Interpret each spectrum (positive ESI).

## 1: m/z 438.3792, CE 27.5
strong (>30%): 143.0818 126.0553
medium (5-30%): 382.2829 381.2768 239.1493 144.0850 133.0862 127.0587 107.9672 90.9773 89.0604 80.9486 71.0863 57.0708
The ion is C23H52NO6+. A better scan would help confirm this. RT = 387 s

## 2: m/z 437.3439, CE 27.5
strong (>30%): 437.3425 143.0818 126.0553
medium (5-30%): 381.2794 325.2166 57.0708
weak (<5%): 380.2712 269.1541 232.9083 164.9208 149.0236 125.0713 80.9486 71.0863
Small ions: 143.0818 C6H11N2O2+, 126.0553 C6H8NO2+. No confident formula. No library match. RT = 388 s

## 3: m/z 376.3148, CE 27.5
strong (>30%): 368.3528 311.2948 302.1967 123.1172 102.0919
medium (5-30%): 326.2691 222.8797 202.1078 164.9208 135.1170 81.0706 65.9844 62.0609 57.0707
Likely multiply charged ion. Another ion of the same compound would help confirm this. (p = 0.90). RT = 388 s

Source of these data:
Species: Homo sapiens
MS platform: Thermo Q Exactive Orbitrap
Study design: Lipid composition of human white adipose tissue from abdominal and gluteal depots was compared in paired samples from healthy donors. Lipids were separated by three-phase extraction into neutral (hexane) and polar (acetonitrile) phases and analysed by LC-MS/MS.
Material: adipose tissue
Extract: acetonitrile phase (polar lipids)
Clinical group: healthy
Sample metadata: chromatography: Reversed phase; Thermo Accucore C18 (150 x 2.1mm,2.6um); sample source: Abdominal WAT
Study: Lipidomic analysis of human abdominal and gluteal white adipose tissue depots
